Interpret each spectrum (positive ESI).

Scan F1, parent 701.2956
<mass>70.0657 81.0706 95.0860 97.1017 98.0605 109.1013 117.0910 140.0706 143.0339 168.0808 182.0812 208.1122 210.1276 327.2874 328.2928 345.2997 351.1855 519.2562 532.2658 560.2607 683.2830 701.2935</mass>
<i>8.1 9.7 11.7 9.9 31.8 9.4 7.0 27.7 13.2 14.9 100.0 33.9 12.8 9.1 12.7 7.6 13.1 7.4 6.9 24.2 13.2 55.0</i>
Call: Small ions: 140.0706 C7H10NO2+, 117.0910 C6H13O2+, 109.1013 C8H13+, 98.0605 C5H8NO+, 97.1017 C7H13+, 95.0860 C7H11+, 81.0706 C6H9+, 70.0657 C4H8N+. Candidate ion formulas, none certain: C28H49N2O18+ 0.24. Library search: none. tR 856 s.

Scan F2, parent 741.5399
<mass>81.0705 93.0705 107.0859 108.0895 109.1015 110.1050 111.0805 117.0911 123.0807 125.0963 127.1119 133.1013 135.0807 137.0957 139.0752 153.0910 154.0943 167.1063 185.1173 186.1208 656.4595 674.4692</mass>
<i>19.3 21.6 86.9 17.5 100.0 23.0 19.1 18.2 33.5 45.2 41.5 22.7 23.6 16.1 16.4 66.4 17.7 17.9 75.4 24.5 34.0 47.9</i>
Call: Small ions: 135.0807 C9H11O+, 133.1013 C10H13+, 127.1119 C8H15O+, 125.0963 C8H13O+, 123.0807 C8H11O+, 117.0911 C6H13O2+, 111.0805 C7H11O+, 109.1015 C8H13+, 107.0859 C8H11+, 93.0705 C7H9+, 81.0705 C6H9+. Candidate ion formulas, none certain: C44H73N2O7+ 0.20. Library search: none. tR 859 s.

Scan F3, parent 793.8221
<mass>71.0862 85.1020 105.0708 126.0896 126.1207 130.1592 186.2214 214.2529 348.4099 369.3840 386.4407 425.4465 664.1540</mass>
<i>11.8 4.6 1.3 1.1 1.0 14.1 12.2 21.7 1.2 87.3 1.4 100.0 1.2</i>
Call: Small ions: 130.1592 C8H20N+, 71.0862 C5H11+. Formula: undetermined. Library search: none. tR 862 s.

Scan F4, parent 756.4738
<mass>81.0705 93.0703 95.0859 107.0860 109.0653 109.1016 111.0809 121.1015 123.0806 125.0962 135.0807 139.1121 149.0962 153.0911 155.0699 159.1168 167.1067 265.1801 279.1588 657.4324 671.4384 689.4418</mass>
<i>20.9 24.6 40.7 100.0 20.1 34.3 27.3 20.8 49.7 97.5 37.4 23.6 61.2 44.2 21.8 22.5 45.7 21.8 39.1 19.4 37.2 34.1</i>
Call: Small ions: 159.1168 C12H15+, 149.0962 C10H13O+, 139.1121 C9H15O+, 135.0807 C9H11O+, 125.0962 C8H13O+, 123.0806 C8H11O+, 121.1015 C9H13+, 111.0809 C7H11O+, 109.1016 C8H13+, 109.0653 C7H9O+, 107.0860 C8H11+, 95.0859 C7H11+, 93.0703 C7H9+, 81.0705 C6H9+. Formula: undetermined. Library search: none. tR 863 s.

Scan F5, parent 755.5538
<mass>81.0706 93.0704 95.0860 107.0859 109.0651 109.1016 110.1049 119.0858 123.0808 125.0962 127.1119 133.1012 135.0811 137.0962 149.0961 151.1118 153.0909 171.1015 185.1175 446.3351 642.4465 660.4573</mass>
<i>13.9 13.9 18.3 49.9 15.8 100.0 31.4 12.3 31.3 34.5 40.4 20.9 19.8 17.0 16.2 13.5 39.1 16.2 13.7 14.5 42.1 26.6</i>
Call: Small ions: 151.1118 C10H15O+, 149.0961 C10H13O+, 137.0962 C9H13O+, 135.0811 C9H11O+, 133.1012 C10H13+, 127.1119 C8H15O+, 125.0962 C8H13O+, 123.0808 C8H11O+, 119.0858 C9H11+, 109.1016 C8H13+, 109.0651 C7H9O+, 107.0859 C8H11+, 95.0860 C7H11+, 93.0704 C7H9+, 81.0706 C6H9+. Formula: undetermined. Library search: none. tR 880 s.

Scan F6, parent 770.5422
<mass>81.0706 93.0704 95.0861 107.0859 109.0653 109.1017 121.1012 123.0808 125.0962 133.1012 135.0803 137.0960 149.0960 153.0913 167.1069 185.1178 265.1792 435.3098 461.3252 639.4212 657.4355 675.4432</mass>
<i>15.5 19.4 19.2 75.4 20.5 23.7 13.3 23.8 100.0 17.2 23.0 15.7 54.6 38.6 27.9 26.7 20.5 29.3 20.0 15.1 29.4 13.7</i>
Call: C42H76NO11+; most likely C42H72O11 as [M+NH4]+. No structure assigned. tR 882 s.
Annotated peaks: 81.0706 C6H9+ | 93.0704 C7H9+ | 95.0861 C7H11+ | 107.0859 C8H11+ | 109.0653 C7H9O+ | 109.1017 C8H13+ | 121.1012 C9H13+ | 123.0808 C8H11O+ | 125.0962 C8H13O+ | 133.1012 C10H13+ | 135.0803 C9H11O+ | 137.0960 C9H13O+ | 149.0960 C10H13O+ | 153.0913 C9H13O2+ | 167.1069 C10H15O2+ | 185.1178 C10H17O3+ | 657.4355 C39H61O8+ (C3H15NO3 lost)

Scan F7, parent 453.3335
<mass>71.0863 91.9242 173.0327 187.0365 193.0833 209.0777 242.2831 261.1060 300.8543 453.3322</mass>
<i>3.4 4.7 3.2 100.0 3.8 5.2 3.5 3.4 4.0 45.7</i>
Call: C28H46NaO3+; most likely C28H46O3 as [M+Na]+. No structure assigned. Another ion of the same compound would help confirm this. tR 893 s.
Annotated peaks: 187.0365 C9H8NaO3+ | 453.3322 C28H46NaO3+ (precursor)

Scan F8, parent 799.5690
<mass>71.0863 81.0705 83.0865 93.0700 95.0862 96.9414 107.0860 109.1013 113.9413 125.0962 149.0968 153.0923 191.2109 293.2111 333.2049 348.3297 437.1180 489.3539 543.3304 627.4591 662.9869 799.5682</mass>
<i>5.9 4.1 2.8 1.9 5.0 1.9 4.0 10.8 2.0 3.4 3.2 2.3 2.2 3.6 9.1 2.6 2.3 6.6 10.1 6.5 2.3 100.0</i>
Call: Small ions: 149.0968 C10H13O+, 125.0962 C8H13O+, 109.1013 C8H13+, 107.0860 C8H11+, 95.0862 C7H11+, 93.0700 C7H9+, 81.0705 C6H9+. Formula: undetermined. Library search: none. tR 893 s.

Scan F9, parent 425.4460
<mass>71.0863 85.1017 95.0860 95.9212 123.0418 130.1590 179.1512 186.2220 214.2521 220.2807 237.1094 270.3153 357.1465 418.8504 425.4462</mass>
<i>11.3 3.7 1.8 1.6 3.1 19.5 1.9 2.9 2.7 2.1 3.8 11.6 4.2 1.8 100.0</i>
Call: Tentative composition C27H57N2O+. tR 901 s.
Annotated peaks: 71.0863 C5H11+ | 85.1017 C6H13+ | 95.0860 C7H11+ | 130.1590 C8H20N+ | 186.2220 C12H28N+ | 270.3153 C18H40N+ (C9H17NO lost) | 425.4462 C27H57N2O+ (precursor)
Chance of each structure for C27H56N2O [M+H]+: 1-octadecyl-3-octylurea, CCCCCCCCCCCCCCCCCCNC(=O)NCCCCCCCC, p=0.16 | hexacosylurea, CCCCCCCCCCCCCCCCCCCCCCCCCCNC(N)=O, p=0.04 | something else, p=0.80

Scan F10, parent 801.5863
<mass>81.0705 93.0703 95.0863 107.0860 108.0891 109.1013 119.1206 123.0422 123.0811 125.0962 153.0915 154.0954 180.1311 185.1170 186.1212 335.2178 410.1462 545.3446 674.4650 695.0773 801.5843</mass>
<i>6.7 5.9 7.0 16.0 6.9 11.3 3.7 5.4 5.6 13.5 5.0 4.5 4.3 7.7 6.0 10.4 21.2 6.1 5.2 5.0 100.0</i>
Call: Small ions: 153.0915 C9H13O2+, 125.0962 C8H13O+, 123.0811 C8H11O+, 109.1013 C8H13+, 107.0860 C8H11+, 95.0863 C7H11+, 93.0703 C7H9+, 81.0705 C6H9+. Formula: undetermined. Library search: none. tR 906 s.

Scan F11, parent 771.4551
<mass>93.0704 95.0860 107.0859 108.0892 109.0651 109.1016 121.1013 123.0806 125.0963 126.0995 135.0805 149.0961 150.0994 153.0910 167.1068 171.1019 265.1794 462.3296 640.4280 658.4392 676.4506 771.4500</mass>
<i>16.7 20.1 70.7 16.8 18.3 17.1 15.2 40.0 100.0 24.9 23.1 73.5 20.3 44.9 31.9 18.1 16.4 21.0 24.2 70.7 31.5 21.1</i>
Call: Small ions: 171.1019 C9H15O3+, 149.0961 C10H13O+, 135.0805 C9H11O+, 125.0963 C8H13O+, 123.0806 C8H11O+, 121.1013 C9H13+, 109.1016 C8H13+, 109.0651 C7H9O+, 107.0859 C8H11+, 95.0860 C7H11+, 93.0704 C7H9+. Formula: undetermined. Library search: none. tR 926 s.

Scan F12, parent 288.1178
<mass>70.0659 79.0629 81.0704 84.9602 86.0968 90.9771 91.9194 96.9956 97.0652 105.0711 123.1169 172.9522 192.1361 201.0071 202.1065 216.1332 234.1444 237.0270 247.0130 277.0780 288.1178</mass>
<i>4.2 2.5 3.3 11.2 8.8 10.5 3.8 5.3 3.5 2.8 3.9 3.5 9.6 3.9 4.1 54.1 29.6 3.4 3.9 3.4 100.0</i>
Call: Small ions: 97.0652 C6H9O+, 86.0968 C5H12N+, 81.0704 C6H9+, 70.0659 C4H8N+. Possible markers: 86.0968 (leucine or isoleucine immonium). Formula: undetermined. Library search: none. tR 930 s.

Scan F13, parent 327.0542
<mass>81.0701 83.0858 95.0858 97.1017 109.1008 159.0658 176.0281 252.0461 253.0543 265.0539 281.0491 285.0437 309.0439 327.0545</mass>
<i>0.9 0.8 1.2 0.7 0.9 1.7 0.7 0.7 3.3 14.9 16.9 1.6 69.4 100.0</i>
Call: Tentative composition C15H11N4O3S+. tR 937 s.
Annotated peaks: 253.0543 C13H9N4S+ (C2H2O3 lost) | 281.0491 C14H9N4OS+ (CH2O2 lost) | 309.0439 C15H9N4O2S+ (H2O lost) | 327.0545 C15H11N4O3S+ (precursor)

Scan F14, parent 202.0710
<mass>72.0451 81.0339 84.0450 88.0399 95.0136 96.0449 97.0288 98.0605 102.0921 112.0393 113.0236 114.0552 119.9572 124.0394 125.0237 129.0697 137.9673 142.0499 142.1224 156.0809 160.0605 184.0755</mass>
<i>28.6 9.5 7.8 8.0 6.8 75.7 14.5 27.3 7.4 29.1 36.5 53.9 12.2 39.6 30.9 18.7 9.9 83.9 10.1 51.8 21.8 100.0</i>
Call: Neutral losses: C2H2O to 160.0605, C2H4O2 to 142.0499. Small ions: 142.0499 C6H8NO3+, 125.0237 C6H5O3+, 124.0394 C6H6NO2+, 114.0552 C5H8NO2+, 113.0236 C5H5O3+, 112.0393 C5H6NO2+, 102.0921 C5H12NO+, 98.0605 C5H8NO+, 97.0288 C5H5O2+, 96.0449 C5H6NO+, 88.0399 C3H6NO2+, 84.0450 C4H6NO+, 81.0339 C5H5O+, 72.0451 C3H6NO+. Formula: undetermined. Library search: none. tR 943 s.

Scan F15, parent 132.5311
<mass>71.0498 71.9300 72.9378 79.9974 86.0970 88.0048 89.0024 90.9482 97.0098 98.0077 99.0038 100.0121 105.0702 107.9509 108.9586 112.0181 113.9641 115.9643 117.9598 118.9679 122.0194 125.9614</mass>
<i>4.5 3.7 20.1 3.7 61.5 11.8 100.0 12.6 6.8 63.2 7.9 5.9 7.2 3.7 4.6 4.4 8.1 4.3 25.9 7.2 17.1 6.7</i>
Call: Formula: undetermined. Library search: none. tR 953 s.

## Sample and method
Mass spectrometer: Q Exactive
Sample: run type: blank
Data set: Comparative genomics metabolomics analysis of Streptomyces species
